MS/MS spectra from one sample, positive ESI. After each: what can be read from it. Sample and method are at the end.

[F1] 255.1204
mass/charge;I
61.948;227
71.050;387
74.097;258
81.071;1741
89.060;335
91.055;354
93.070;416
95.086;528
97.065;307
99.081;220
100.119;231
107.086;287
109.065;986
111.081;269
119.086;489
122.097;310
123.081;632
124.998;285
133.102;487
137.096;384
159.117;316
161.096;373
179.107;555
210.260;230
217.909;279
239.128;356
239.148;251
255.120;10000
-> Likely formula C11H20O5 ([M+Na]+, ion C11H20NaO5+). This scan alone may not settle the call. (p = 0.75). tR 3.0 min.
Annotated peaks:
71.050 C4H7O+
81.071 C6H9+
89.060 C4H9O2+
91.055 C7H7+
93.070 C7H9+
95.086 C7H11+
97.065 C6H9O+
99.081 C6H11O+
107.086 C8H11+
109.065 C7H9O+
111.081 C7H11O+
119.086 C9H11+
123.081 C8H11O+
133.102 C10H13+
137.096 C9H13O+
161.096 C11H13O+ (H7NaO4 lost)
179.107 C11H15O2+ (H5NaO3 lost)
255.120 C11H20NaO5+ (precursor)

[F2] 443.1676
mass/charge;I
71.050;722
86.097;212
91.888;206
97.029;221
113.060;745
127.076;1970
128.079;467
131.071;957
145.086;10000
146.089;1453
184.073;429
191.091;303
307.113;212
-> Tentatively Lyoniresinol, COc1cc(C2c3c(cc(OC)c(O)c3OC)CC(CO)C2CO)cc(OC)c1O (C22H28O8, [M+Na]+). This ion alone may not settle the call. (p = 0.68). tR 2.8 min.
Annotated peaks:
71.050 C4H7O+
113.060 C6H9O2+
127.076 C7H11O2+
131.071 C6H11O3+
145.086 C7H13O3+

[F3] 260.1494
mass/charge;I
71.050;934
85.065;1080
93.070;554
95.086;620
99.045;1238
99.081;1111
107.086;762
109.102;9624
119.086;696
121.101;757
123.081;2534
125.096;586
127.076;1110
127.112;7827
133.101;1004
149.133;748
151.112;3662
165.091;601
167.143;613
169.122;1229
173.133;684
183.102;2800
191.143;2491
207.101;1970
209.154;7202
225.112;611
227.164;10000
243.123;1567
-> Likely formula C12H18O5 ([M+NH4]+, ion C12H22NO5+). (p = 0.97). tR 2.8 min.
Annotated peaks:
71.050 C4H7O+
85.065 C5H9O+
93.070 C7H9+
95.086 C7H11+
99.045 C5H7O2+
99.081 C6H11O+
107.086 C8H11+
109.102 C8H13+
119.086 C9H11+
121.101 C9H13+
123.081 C8H11O+
125.096 C8H13O+
127.076 C7H11O2+
127.112 C8H15O+
133.101 C10H13+
149.133 C11H17+
151.112 C10H15O+
165.091 C10H13O2+ (C2H9NO3 lost)
167.143 C11H19O+ (CH3NO4 lost)
169.122 C10H17O2+ (C2H5NO3 lost)
183.102 C10H15O3+ (C2H7NO2 lost)
207.101 C12H15O3+ (2 H2O + NH3 lost)
225.112 C12H17O4+ (H2O + NH3 lost)
243.123 C12H19O5+ (NH3 lost)

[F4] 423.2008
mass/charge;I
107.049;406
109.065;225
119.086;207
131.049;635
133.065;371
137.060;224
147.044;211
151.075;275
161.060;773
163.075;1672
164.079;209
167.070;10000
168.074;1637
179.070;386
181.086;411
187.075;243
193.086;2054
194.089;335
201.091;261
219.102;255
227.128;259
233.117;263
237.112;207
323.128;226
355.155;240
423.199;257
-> Tentatively 5,5'-Dimethoxysecoisolariciresinol, COc1cc(CC(CO)C(CO)Cc2cc(OC)c(O)c(OC)c2)cc(OC)c1O (C22H30O8, [M+H]+). Class: Dibenzylbutane lignans. (p = 0.54). tR 2.9 min.
Annotated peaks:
107.049 C7H7O+
131.049 C9H7O+
161.060 C10H9O2+
163.075 C10H11O2+
167.070 C9H11O3+
181.086 C10H13O3+
193.086 C11H13O3+
423.199 C22H31O8+ (precursor)
Chance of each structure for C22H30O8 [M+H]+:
0.54 5,5'-Dimethoxysecoisolariciresinol, COc1cc(CC(CO)C(CO)Cc2cc(OC)c(O)c(OC)c2)cc(OC)c1O
0.04 COc1cc(CC(O)C(O)CC(O)CCc2cc(OC)c(O)c(OC)c2)ccc1O
0.42 not listed

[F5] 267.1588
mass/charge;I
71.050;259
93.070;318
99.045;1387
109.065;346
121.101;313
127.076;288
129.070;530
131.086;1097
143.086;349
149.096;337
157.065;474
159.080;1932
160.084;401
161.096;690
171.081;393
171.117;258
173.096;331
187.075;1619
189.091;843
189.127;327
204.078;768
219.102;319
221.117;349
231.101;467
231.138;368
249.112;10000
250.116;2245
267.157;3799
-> Ion formula C15H23O4+; adduct and structure open. This scan alone may not settle the call. Much of the strong signal is not assigned to this ion. tR 2.8 min.

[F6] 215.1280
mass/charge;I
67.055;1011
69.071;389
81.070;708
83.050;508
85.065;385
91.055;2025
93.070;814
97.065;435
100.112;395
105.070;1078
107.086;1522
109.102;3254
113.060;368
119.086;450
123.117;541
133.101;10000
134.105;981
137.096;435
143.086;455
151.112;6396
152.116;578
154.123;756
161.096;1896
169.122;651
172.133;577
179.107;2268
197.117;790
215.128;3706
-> Tentatively the lipid FA 11:2;O2 (C11H18O4, [M+H]+). (p = 0.60). tR 3.0 min.
Annotated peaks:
67.055 C5H7+
81.070 C6H9+
83.050 C5H7O+
91.055 C7H7+
93.070 C7H9+
97.065 C6H9O+
105.070 C8H9+
107.086 C8H11+
109.102 C8H13+
119.086 C9H11+ (C2H8O4 lost)
123.117 C9H15+ (C2H4O4 lost)
133.101 C10H13+ (CH6O4 lost)
137.096 C9H13O+ (C2H6O3 lost)
143.086 C11H11+ (H8O4 lost)
151.112 C10H15O+ (CH2O2 + H2O lost)
161.096 C11H13O+ (3 H2O lost)
169.122 C10H17O2+ (CH2O2 lost)
179.107 C11H15O2+ (2 H2O lost)
197.117 C11H17O3+ (H2O lost)
215.128 C11H19O4+ (precursor)

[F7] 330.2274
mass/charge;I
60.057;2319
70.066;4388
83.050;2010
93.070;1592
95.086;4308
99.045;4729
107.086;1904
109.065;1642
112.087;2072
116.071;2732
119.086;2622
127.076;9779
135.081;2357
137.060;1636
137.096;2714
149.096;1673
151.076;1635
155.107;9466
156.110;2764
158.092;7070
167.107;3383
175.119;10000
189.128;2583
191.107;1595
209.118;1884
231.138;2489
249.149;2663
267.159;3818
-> By mass alone: 155.107 C9H15O2+, 137.096 C9H13O+, 127.076 C7H11O2+, 119.086 C9H11+, 116.071 C5H10NO2+, 112.087 C5H10N3+, 109.065 C7H9O+, 107.086 C8H11+, 99.045 C5H7O2+, 95.086 C7H11+, 93.070 C7H9+. No formula scored well. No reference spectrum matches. tR 2.8 min.

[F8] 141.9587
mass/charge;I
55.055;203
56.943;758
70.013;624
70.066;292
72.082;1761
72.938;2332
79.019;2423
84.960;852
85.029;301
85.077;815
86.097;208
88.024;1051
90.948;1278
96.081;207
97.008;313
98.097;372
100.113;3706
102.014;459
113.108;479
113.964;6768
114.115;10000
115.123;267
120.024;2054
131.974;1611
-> Probably not a sample metabolite as such: iron adduct ion, FeC3H4NO2+. This scan alone may not settle the call. (p = 0.95). tR 3.0 min.

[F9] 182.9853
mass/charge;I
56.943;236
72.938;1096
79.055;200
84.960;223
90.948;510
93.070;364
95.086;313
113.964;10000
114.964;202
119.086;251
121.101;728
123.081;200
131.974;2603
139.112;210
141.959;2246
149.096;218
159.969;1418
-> Reads as inorganic or metal-containing ion. (p = 0.80). tR 2.9 min.

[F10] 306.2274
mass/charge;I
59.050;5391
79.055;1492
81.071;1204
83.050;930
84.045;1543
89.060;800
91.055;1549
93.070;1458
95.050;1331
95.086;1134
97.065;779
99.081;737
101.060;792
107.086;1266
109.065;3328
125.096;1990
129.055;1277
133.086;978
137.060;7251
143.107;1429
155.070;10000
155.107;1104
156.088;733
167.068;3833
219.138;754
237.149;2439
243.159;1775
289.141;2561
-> Tentative composition C15H32NO5+. (p = 0.65). tR 2.8 min.
Annotated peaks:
59.050 C3H7O+
79.055 C6H7+
81.071 C6H9+
83.050 C5H7O+
89.060 C4H9O2+
91.055 C7H7+
93.070 C7H9+
95.050 C6H7O+
95.086 C7H11+
97.065 C6H9O+
99.081 C6H11O+
101.060 C5H9O2+
107.086 C8H11+
109.065 C7H9O+
125.096 C8H13O+
129.055 C6H9O3+
133.086 C6H13O3+
137.060 C8H9O2+
143.107 C8H15O2+
155.070 C8H11O3+
155.107 C9H15O2+
243.159 C13H23O4+ (C2H9NO lost)

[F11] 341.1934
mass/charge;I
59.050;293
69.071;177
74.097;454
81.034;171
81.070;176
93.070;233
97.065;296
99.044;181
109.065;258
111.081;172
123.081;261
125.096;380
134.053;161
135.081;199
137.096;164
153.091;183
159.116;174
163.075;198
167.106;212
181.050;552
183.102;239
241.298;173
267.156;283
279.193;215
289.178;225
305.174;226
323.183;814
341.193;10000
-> Precursor loses H2O to 323.183. By mass alone: 135.081 C9H11O+, 125.096 C8H13O+, 123.081 C8H11O+, 111.081 C7H11O+, 109.065 C7H9O+, 99.044 C5H7O2+, 97.065 C6H9O+, 93.070 C7H9+, 81.070 C6H9+, 81.034 C5H5O+, 74.097 C4H12N+. No formula scored well. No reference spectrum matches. tR 3.0 min.

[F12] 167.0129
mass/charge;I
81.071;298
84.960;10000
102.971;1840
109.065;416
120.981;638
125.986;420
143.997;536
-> Reads as inorganic or metal-containing ion. (p = 0.80). tR 2.7 min.

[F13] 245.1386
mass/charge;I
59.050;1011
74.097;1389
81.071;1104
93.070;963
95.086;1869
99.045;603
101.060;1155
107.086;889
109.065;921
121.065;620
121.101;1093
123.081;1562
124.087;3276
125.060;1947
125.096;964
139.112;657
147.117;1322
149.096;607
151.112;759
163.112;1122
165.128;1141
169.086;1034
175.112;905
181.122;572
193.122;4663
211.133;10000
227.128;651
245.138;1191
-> Likely formula C12H20O5 ([M+H]+, ion C12H21O5+). tR 2.8 min.

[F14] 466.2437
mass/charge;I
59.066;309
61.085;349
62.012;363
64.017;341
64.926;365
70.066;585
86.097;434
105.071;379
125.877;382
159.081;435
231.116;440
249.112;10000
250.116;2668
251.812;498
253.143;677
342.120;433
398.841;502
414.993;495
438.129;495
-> Tentative composition C24H36NO8+. This scan alone may not settle the call. (p = 0.82). tR 2.8 min.
Annotated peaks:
159.081 C11H11O+
249.112 C14H17O4+
253.143 C14H21O4+
342.120 C15H20NO8+

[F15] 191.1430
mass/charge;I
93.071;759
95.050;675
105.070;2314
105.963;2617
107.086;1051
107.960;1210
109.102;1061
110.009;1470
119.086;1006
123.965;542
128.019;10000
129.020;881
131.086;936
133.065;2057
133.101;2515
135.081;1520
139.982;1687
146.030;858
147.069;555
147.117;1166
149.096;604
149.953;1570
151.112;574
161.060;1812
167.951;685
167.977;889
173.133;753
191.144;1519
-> Ion formula C13H19O+; adduct and structure open. Much of the strong signal is not assigned to this ion. tR 2.9 min.

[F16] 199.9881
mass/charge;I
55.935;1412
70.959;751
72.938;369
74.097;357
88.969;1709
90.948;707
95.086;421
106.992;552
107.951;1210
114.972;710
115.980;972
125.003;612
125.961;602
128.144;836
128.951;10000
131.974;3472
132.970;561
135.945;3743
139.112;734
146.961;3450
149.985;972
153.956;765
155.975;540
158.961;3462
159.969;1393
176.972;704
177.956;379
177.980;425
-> Reads as inorganic or metal-containing ion. (p = 0.80). tR 2.7 min.

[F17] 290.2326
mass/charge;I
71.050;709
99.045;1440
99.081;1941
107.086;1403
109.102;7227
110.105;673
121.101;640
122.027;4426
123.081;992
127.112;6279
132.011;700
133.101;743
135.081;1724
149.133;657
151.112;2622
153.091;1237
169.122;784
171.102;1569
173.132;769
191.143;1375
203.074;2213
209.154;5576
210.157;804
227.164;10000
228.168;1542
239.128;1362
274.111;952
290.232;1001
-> Likely formula C15H28O4 ([M+NH4]+, ion C15H32NO4+). (p = 0.82). tR 2.8 min.
Annotated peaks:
71.050 C4H7O+
99.045 C5H7O2+
99.081 C6H11O+
107.086 C8H11+
109.102 C8H13+
121.101 C9H13+
123.081 C8H11O+
127.112 C8H15O+
133.101 C10H13+
135.081 C9H11O+
149.133 C11H17+
151.112 C10H15O+
153.091 C9H13O2+
173.132 C13H17+
191.143 C13H19O+ (C2H13NO3 lost)
209.154 C13H21O2+ (C2H11NO2 lost)
227.164 C13H23O3+ (C2H9NO lost)
290.232 C15H32NO4+ (precursor)

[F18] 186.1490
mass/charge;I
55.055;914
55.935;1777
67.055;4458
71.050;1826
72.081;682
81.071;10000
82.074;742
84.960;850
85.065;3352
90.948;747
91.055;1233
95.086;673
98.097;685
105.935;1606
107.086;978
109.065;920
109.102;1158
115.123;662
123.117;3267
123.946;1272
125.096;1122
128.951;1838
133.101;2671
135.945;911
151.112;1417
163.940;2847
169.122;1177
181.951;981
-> Likely formula C10H16O2 ([M+NH4]+, ion C10H20NO2+). (p = 0.80). tR 3.0 min.
Annotated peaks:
55.055 C4H7+
67.055 C5H7+
71.050 C4H7O+
81.071 C6H9+
85.065 C5H9O+
91.055 C7H7+ (C3H13NO2 lost)
95.086 C7H11+ (C3H9NO2 lost)
107.086 C8H11+ (C2H9NO2 lost)
109.065 C7H9O+ (C3H11NO lost)
109.102 C8H13+ (C2H7NO2 lost)
123.117 C9H15+ (CH5NO2 lost)
125.096 C8H13O+ (C2H7NO lost)
133.101 C10H13+ (2 H2O + NH3 lost)
151.112 C10H15O+ (H2O + NH3 lost)
169.122 C10H17O2+ (NH3 lost)

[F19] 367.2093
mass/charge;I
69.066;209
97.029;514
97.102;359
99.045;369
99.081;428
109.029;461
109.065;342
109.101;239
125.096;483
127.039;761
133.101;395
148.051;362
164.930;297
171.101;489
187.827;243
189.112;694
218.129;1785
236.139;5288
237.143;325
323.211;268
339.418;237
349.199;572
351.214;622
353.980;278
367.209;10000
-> Tentative composition C18H32NaO6+. (p = 0.63). tR 2.7 min.
Annotated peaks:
97.029 C5H5O2+
97.102 C7H13+
99.045 C5H7O2+
99.081 C6H11O+
109.029 C6H5O2+
109.065 C7H9O+
109.101 C8H13+
125.096 C8H13O+
127.039 C6H7O3+
133.101 C10H13+
171.101 C9H15O3+
189.112 C9H17O4+
349.199 C18H30NaO5+ (H2O lost)
367.209 C18H32NaO6+ (precursor)

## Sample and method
Source: Homo sapiens
Acquired on: Q Exactive
Study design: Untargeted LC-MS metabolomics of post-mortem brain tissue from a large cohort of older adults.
Material: brain tissue
Project: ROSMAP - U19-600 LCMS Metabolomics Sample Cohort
